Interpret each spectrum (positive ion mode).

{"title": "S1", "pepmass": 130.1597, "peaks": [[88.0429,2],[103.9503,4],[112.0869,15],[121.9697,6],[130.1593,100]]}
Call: Tentative composition C8H20N+. This scan alone may not settle the call. Elutes at 14.7 min.

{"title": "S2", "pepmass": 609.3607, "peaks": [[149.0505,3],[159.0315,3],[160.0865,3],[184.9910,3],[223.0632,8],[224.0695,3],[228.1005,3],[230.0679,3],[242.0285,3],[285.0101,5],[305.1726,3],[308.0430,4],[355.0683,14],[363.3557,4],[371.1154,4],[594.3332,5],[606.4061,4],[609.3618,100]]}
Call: Not annotated. Elutes at 12.8 min.

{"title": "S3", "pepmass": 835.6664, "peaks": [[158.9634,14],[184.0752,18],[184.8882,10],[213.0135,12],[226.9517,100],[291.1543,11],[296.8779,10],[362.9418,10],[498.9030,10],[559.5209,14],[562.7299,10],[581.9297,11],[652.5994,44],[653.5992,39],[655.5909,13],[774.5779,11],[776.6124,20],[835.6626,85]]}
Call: Tentative composition C47H93N2NaO6P+. This scan alone may not settle the call. Elutes at 14.6 min.

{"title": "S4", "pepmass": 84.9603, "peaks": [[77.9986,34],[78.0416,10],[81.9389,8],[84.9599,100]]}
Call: Tentative composition CH3Cl2+. May be an in-source fragment. Elutes at 15.0 min.

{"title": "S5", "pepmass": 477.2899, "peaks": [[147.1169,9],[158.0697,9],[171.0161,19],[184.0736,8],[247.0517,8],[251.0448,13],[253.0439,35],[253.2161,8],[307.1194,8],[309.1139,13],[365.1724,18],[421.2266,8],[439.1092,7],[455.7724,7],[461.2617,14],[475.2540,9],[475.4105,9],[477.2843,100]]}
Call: Neutral losses: C4H8 to 421.2266. Elutes at 12.6 min.

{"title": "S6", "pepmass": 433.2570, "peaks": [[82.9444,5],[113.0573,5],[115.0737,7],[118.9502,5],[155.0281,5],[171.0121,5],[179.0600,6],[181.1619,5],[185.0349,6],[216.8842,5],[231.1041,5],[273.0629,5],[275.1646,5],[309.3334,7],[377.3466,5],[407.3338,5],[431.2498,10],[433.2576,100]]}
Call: Not annotated. Elutes at 13.5 min.

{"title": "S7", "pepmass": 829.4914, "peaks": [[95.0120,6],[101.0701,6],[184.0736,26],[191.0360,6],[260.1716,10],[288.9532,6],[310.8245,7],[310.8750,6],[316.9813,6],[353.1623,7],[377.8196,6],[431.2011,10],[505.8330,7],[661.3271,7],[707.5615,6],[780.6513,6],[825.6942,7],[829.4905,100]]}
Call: No confident match or formula. Elutes at 14.6 min.

{"title": "S8", "pepmass": 813.6820, "peaks": [[125.0010,5],[184.0749,100,"C12H10NO+"],[185.0737,6],[225.0428,4,"C9H10N2O3P+"],[266.9990,4],[299.0663,5],[300.0633,6],[355.0672,8],[356.0751,6],[429.0958,3],[503.1142,3],[729.9788,3],[811.5999,3],[813.6860,16,"C47H94N2O6P+ (precursor)"]]}
Call: C47H94N2O6P+; most likely C47H93N2O6P as [M+H]+. No structure assigned. Likely class: Sphingolipids. Confidence 0.79. Elutes at 13.6 min.

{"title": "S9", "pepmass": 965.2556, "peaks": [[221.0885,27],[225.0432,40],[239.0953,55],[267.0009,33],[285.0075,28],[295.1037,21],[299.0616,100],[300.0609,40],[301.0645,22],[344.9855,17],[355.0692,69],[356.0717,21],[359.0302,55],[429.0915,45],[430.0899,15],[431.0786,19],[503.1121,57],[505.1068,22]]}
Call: Reads as siloxane background ion. Confidence 0.95. Elutes at 12.7 min.

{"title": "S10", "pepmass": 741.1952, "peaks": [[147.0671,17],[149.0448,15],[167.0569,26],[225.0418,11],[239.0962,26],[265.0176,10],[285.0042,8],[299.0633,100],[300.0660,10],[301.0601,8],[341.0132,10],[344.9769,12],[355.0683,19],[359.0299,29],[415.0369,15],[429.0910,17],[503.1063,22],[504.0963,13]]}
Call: Reads as siloxane background ion. Confidence 0.95. Elutes at 14.3 min.

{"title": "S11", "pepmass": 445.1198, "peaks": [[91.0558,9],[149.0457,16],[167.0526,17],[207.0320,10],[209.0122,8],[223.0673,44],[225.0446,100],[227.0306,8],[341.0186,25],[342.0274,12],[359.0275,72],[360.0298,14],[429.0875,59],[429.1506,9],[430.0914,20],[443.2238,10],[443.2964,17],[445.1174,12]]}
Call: Reads as siloxane background ion. Confidence 0.95. Elutes at 13.9 min.

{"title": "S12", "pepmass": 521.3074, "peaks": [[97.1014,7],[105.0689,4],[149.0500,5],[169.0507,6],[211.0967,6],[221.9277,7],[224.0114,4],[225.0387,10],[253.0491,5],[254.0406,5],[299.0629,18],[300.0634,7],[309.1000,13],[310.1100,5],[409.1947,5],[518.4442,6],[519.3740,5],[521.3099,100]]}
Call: Unassigned. Elutes at 12.6 min.

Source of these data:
Mass spectrometer: maXis 4G
Run type: blank
Project: Nobel twin study blood plasma
Tags: blood, serum, twins, NAFLD, Cirrhosis
